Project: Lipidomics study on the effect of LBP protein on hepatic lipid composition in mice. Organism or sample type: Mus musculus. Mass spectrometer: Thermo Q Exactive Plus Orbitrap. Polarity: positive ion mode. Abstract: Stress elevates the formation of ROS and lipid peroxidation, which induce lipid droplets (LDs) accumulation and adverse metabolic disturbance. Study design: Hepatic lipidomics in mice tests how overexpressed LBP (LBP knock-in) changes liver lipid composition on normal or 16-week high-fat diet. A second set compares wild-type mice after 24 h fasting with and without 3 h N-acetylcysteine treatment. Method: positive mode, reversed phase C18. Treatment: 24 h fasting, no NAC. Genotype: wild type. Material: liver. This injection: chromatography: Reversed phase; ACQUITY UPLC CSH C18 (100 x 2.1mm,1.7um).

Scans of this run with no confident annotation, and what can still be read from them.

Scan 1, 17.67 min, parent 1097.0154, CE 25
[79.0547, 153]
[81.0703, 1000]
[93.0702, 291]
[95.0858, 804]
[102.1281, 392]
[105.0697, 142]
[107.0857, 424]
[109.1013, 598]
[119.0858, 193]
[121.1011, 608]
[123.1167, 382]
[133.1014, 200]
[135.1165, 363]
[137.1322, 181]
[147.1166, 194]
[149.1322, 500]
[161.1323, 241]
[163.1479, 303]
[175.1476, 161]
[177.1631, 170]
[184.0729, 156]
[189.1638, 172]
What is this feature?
By mass alone: 163.1479 C12H19+, 161.1323 C12H17+, 149.1322 C11H17+, 147.1166 C11H15+, 137.1322 C10H17+, 135.1165 C10H15+, 133.1014 C10H13+, 123.1167 C9H15+, 121.1011 C9H13+, 119.0858 C9H11+, 109.1013 C8H13+, 107.0857 C8H11+, 105.0697 C8H9+, 102.1281 C6H16N+, 95.0858 C7H11+, 93.0702 C7H9+, 81.0703 C6H9+, 79.0547 C6H7+.

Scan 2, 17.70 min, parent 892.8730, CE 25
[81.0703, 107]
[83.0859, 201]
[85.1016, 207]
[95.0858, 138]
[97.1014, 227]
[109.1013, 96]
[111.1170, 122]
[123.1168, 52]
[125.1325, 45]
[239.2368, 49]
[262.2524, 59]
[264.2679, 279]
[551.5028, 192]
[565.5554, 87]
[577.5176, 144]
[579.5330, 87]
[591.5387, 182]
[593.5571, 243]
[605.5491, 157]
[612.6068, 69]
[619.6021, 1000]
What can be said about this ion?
By mass alone: 123.1168 C9H15+, 111.1170 C8H15+, 109.1013 C8H13+, 97.1014 C7H13+, 95.0858 C7H11+, 85.1016 C6H13+, 83.0859 C6H11+, 81.0703 C6H9+.

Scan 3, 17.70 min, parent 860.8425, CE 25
[81.0704, 243] C6H9+
[83.0859, 507] C6H11+
[85.1016, 219] C6H13+
[95.0859, 272] C7H11+
[97.1015, 612] C7H13+
[109.1014, 186] C8H13+
[111.1169, 327] C8H15+
[121.1011, 103] C9H13+
[123.1168, 141] C9H15+
[125.1325, 111] C9H17+
[257.2471, 97] C16H33O2+
[263.2365, 102] C18H31O+
[285.2771, 84]
[559.5445, 372] C38H71O2+
[561.4815, 186]
[561.5590, 482] C38H73O2+
[563.4971, 253]
[563.5742, 1000]
[575.5027, 207]
[587.4965, 115]
[587.5851, 414]
[601.5175, 242]
Which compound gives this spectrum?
Ion formula probably C56H110NO4+. Confidence 0.51.

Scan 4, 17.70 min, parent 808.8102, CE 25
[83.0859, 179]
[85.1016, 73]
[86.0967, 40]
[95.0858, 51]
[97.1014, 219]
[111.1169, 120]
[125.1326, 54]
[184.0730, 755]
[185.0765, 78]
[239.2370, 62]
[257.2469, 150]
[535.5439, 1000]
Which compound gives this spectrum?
By mass alone: 125.1326 C9H17+, 111.1169 C8H15+, 97.1014 C7H13+, 95.0858 C7H11+, 85.1016 C6H13+, 83.0859 C6H11+.

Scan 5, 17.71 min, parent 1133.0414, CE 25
[81.0703, 174] C6H9+
[83.0859, 174] C6H11+
[85.1016, 118] C6H13+
[95.0858, 264] C7H11+
[97.1014, 147] C7H13+
[109.1013, 180] C8H13+
[111.1169, 65] C8H15+
[123.1168, 108] C9H15+
[137.1323, 63] C10H17+
[239.2364, 232] C16H31O+
[265.2520, 88] C18H33O+
[287.2210, 65] C16H31O4+
[519.4779, 72] C34H63O3+
[549.4871, 79]
[575.5033, 106]
[577.5178, 878]
[579.5332, 385]
[605.5494, 1000]
[805.7265, 73] C51H97O6+
[831.7421, 729] C53H99O6+
[833.7576, 704] C53H101O6+
[859.7730, 744] C55H103O6+
Annotation?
Ion formula probably C71H138NO8+. Likely class: Glycerolipids. Confidence 0.55.
Candidates for C71H134O8 [M+NH4]+, with the chance of each: CCCCCCCCC=CCCCCCCCC(=O)OCC(COC(=O)CCCCCCCCCCCCCCC)OC(=O)CCCCCCCCCCC(CCCCCC)OC(=O)CCCCCCCCCCCCCCC: 15%; CCCCCCCCC=CCCCCCCCC(=O)OCC(COC(=O)CCCCCCCCCCCCCCCCC)OC(=O)CCCCCCCCC(CCCCCC)OC(=O)CCCCCCCCCCCCCCC: 7%; CCCCCCCCC=CCCCCCCCC(=O)OCC(COC(=O)CCCCCCCCCCCCCCC)OC(=O)CCCCCCCC(CCCCCCCCC)OC(=O)CCCCCCCCCCCCCCC: 4%; not listed: 74%

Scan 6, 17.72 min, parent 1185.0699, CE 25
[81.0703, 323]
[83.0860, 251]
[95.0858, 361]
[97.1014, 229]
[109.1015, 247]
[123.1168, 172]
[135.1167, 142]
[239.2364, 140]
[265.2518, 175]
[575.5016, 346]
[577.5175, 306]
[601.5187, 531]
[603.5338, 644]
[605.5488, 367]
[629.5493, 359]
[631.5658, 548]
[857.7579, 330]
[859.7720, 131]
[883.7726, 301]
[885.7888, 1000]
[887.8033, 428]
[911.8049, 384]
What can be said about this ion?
By mass alone: 135.1167 C10H15+, 123.1168 C9H15+, 109.1015 C8H13+, 97.1014 C7H13+, 95.0858 C7H11+, 83.0860 C6H11+, 81.0703 C6H9+.

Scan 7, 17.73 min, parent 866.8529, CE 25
[85.1016, 293] C6H13+
[99.1171, 48] C7H15+
[264.2680, 170] C18H34N+
[551.5023, 153]
[565.5549, 314] C37H73O3+
[579.5328, 153]
[586.5902, 41]
[593.5858, 1000] C39H77O3+
Which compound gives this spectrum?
Ion formula probably C55H112NO5+.

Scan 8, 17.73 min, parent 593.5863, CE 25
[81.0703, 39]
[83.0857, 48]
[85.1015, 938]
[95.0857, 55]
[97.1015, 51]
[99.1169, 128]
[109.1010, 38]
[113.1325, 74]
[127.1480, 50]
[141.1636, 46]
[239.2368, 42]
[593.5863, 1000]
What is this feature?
Ranked ion formulas (unconfirmed): C39H77O3+ (97% of fragment height). If right, neutral C39H76O3, [M+H]+. If C39H77O3+: fragments: 239.2368 C16H31O+, 141.1636 C10H21+, 127.1480 C9H19+, 113.1325 C8H17+, 109.1010 C8H13+, 99.1169 C7H15+, 97.1015 C7H13+, 95.0857 C7H11+, 85.1015 C6H13+, 83.0857 C6H11+, 81.0703 C6H9+.

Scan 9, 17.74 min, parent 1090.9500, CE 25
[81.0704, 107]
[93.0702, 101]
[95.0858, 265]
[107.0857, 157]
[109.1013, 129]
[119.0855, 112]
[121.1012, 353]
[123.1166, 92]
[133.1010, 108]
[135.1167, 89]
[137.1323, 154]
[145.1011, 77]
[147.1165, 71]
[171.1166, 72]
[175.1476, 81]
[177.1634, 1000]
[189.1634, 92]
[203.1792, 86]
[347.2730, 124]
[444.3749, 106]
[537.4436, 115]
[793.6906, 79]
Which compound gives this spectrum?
By mass alone: 171.1166 C13H15+, 147.1165 C11H15+, 145.1011 C11H13+, 137.1323 C10H17+, 135.1167 C10H15+, 133.1010 C10H13+, 123.1166 C9H15+, 121.1012 C9H13+, 119.0855 C9H11+, 109.1013 C8H13+, 107.0857 C8H11+, 95.0858 C7H11+, 93.0702 C7H9+, 81.0704 C6H9+.

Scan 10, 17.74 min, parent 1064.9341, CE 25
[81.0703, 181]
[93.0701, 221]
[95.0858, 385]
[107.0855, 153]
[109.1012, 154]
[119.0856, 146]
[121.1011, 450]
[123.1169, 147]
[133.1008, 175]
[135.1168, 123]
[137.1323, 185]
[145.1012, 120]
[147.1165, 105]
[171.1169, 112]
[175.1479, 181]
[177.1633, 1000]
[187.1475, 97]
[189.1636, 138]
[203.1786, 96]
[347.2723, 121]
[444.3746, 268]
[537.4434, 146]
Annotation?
By mass alone: 171.1169 C13H15+, 147.1165 C11H15+, 145.1012 C11H13+, 137.1323 C10H17+, 135.1168 C10H15+, 133.1008 C10H13+, 123.1169 C9H15+, 121.1011 C9H13+, 119.0856 C9H11+, 109.1012 C8H13+, 107.0855 C8H11+, 95.0858 C7H11+, 93.0701 C7H9+, 81.0703 C6H9+.

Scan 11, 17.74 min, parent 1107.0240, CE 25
[81.0703, 129] C6H9+
[83.0859, 119] C6H11+
[85.1015, 115] C6H13+
[95.0859, 193] C7H11+
[97.1014, 74] C7H13+
[109.1014, 132] C8H13+
[111.1171, 41] C8H15+
[123.1168, 93] C9H15+
[137.1324, 65] C10H17+
[237.2213, 40] C16H29O+
[239.2359, 261]
[287.2197, 92]
[549.4844, 104]
[551.5026, 559]
[577.5179, 91]
[579.5334, 1000]
[805.7274, 574] C51H97O6+
[833.7570, 939] C53H101O6+
What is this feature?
Ion formula probably C69H136NO8+. Likely class: Glycerolipids. Confidence 0.78.

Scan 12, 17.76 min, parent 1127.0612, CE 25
[79.0546, 110] C6H7+
[81.0703, 1000] C6H9+
[83.0859, 119] C6H11+
[93.0701, 205] C7H9+
[95.0858, 799] C7H11+
[97.1013, 135] C7H13+
[107.0856, 312] C8H11+
[109.1012, 578] C8H13+
[119.0857, 150] C9H11+
[121.1011, 428] C9H13+
[123.1168, 357] C9H15+
[133.1009, 122] C10H13+
[135.1166, 331] C10H15+
[137.1323, 163] C10H17+
[147.1161, 136] C11H15+
[149.1321, 406] C11H17+
[161.1321, 179] C12H17+
[163.1477, 212] C12H19+
[165.1267, 107] C11H17O+
[177.1637, 131] C13H21+
[189.1634, 113] C14H21+
[301.2231, 149]
What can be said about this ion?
Ion formula probably C80H136NO+. Confidence 0.62.
Candidates for C80H132O [M+NH4]+, with the chance of each: Dolichol-16, CC(C)=CCCC(C)=CCCC(C)=CCCC(C)=CCCC(C)=CCCC(C)=CCCC(C)=CCCC(C)=CCCC(C)=CCCC(C)=CCCC(C)=CCCC(C)=CCCC(C)=CCCC(C)=CCCC(C)=CCCC(C)CCO: 29%; not listed: 71%

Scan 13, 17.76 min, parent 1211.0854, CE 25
[81.0703, 812] C6H9+
[83.0858, 310] C6H11+
[88.1122, 379]
[95.0859, 977] C7H11+
[97.1013, 342] C7H13+
[102.1277, 559]
[109.1012, 528] C8H13+
[121.1010, 392] C9H13+
[123.1169, 377] C9H15+
[135.1166, 342] C10H15+
[575.5005, 495]
[601.5161, 887]
[603.5344, 620]
[629.5486, 592]
[631.5656, 541]
[655.5613, 448]
[657.5773, 431]
[883.7653, 312] C56H101NO6+•
[909.7796, 341] C58H103NO6+•
[911.8054, 882] C59H107O6+
[913.8173, 1000]
[937.8151, 445] C60H107NO6+•
What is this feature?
Ion formula probably C77H144NO8+. Confidence 0.86.

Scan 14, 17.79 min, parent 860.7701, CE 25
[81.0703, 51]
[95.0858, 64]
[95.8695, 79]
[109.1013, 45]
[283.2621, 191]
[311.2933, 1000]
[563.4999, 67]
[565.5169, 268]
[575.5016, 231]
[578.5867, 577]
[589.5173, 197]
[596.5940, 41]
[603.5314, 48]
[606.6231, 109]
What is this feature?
Composition C54H102NO6+; not identified further. This scan alone may not settle the call.

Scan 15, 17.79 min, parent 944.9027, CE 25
[81.0704, 225] C6H9+
[83.0860, 136] C6H11+
[85.1016, 373] C6H13+
[88.1124, 1000]
[91.0543, 78] C7H7+
[93.0701, 98] C7H9+
[95.0858, 241] C7H11+
[97.1014, 141] C7H13+
[109.1014, 151] C8H13+
[111.1168, 86] C8H15+
[121.1013, 88] C9H13+
[123.1167, 84] C9H15+
[135.1169, 74] C10H15+
[593.5859, 95] C39H77O3+
[599.5026, 453]
[601.5182, 222]
[621.6177, 233] C41H81O3+
[643.5994, 95]
[645.6165, 340] C43H81O3+
[647.5011, 208]
[647.6306, 459]
[671.6324, 315] C45H83O3+
Identity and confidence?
Ion formula probably C61H118NO5+. Confidence 0.87.

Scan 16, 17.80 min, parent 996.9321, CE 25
[81.0704, 134] C6H9+
[83.0858, 171] C6H11+
[85.1016, 480] C6H13+
[88.1124, 139] C5H14N+
[95.0858, 164] C7H11+
[97.1014, 197] C7H13+
[99.1170, 75] C7H15+
[102.1278, 103] C6H16N+
[109.1011, 89] C8H13+
[111.1168, 132] C8H15+
[121.1008, 76] C9H13+
[203.1793, 69] C15H23+
[297.2566, 91]
[315.2673, 181] C22H35O+
[627.5320, 79]
[647.6326, 1000] C43H83O3+
[653.5486, 134]
[655.5596, 62]
[673.6423, 62]
[695.6354, 79] C47H83O3+
[697.6484, 252] C47H85O3+
[723.6639, 120] C49H87O3+
What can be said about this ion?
Ion formula probably C65H122NO5+. Another ion of the same compound would help confirm this. Confidence 0.73.

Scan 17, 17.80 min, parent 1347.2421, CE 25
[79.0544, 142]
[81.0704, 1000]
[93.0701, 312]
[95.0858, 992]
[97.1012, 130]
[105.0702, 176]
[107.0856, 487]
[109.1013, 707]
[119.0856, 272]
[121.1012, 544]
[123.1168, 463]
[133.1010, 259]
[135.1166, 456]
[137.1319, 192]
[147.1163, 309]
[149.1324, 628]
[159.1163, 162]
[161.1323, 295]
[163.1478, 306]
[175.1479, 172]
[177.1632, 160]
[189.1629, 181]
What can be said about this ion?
By mass alone: 163.1478 C12H19+, 161.1323 C12H17+, 159.1163 C12H15+, 149.1324 C11H17+, 147.1163 C11H15+, 137.1319 C10H17+, 135.1166 C10H15+, 133.1010 C10H13+, 123.1168 C9H15+, 121.1012 C9H13+, 119.0856 C9H11+, 109.1013 C8H13+, 107.0856 C8H11+, 105.0702 C8H9+, 97.1012 C7H13+, 95.0858 C7H11+, 93.0701 C7H9+, 81.0704 C6H9+, 79.0544 C6H7+.

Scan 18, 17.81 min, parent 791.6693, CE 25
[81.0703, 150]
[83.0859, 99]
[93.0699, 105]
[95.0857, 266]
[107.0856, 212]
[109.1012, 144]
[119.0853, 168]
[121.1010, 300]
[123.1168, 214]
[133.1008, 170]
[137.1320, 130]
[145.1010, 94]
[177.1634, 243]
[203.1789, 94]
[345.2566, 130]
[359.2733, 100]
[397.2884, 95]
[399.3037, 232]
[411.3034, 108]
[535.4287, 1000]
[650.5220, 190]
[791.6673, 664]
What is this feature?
By mass alone: 145.1010 C11H13+, 137.1320 C10H17+, 133.1008 C10H13+, 123.1168 C9H15+, 121.1010 C9H13+, 119.0853 C9H11+, 109.1012 C8H13+, 107.0856 C8H11+, 95.0857 C7H11+, 93.0699 C7H9+, 83.0859 C6H11+, 81.0703 C6H9+.

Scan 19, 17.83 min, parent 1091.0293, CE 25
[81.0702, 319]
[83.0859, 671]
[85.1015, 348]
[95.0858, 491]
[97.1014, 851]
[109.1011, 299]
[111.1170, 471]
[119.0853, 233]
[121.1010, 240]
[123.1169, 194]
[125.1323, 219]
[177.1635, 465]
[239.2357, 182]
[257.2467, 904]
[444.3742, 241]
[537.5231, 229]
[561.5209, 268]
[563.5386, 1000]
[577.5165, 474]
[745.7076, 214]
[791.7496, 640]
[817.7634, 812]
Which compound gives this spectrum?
By mass alone: 125.1323 C9H17+, 123.1169 C9H15+, 121.1010 C9H13+, 119.0853 C9H11+, 111.1170 C8H15+, 109.1011 C8H13+, 97.1014 C7H13+, 95.0858 C7H11+, 85.1015 C6H13+, 83.0859 C6H11+, 81.0702 C6H9+.

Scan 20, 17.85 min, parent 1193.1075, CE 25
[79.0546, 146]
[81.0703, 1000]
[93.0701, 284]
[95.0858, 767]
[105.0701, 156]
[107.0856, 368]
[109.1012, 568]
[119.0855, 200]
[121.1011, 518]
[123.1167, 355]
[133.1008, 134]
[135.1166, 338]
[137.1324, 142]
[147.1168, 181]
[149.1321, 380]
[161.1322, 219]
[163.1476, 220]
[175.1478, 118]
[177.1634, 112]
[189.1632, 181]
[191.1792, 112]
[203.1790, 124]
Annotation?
By mass alone: 163.1476 C12H19+, 161.1322 C12H17+, 149.1321 C11H17+, 147.1168 C11H15+, 137.1324 C10H17+, 135.1166 C10H15+, 133.1008 C10H13+, 123.1167 C9H15+, 121.1011 C9H13+, 119.0855 C9H11+, 109.1012 C8H13+, 107.0856 C8H11+, 105.0701 C8H9+, 95.0858 C7H11+, 93.0701 C7H9+, 81.0703 C6H9+, 79.0546 C6H7+.

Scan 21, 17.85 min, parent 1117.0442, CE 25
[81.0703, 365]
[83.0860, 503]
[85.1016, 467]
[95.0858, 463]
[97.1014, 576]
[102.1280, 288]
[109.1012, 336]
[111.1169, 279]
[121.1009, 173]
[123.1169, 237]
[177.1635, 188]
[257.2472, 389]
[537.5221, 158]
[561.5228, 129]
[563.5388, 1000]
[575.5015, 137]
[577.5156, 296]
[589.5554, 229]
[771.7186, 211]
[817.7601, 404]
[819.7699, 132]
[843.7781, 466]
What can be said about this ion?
By mass alone: 123.1169 C9H15+, 121.1009 C9H13+, 111.1169 C8H15+, 109.1012 C8H13+, 102.1280 C6H16N+, 97.1014 C7H13+, 95.0858 C7H11+, 85.1016 C6H13+, 83.0860 C6H11+, 81.0703 C6H9+.

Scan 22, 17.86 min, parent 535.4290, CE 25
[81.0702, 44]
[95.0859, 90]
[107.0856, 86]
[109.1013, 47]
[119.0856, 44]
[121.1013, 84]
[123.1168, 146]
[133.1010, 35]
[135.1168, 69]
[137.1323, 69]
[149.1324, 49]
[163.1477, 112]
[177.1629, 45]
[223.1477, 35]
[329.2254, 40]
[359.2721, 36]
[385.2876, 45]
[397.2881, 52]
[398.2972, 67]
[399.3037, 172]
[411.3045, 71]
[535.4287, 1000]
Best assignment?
Ranked ion formulas (unconfirmed): C40H55+ (88% of fragment height). If C40H55+: assigned ions: 411.3045 C31H39+, 399.3037 C30H39+, 397.2881 C30H37+, 329.2254 C25H29+, 223.1477 C17H19+, 163.1477 C12H19+, 149.1324 C11H17+, 137.1323 C10H17+, 135.1168 C10H15+, 133.1010 C10H13+, 123.1168 C9H15+, 121.1013 C9H13+, 119.0856 C9H11+, 109.1013 C8H13+, 107.0856 C8H11+, 95.0859 C7H11+, 81.0702 C6H9+.
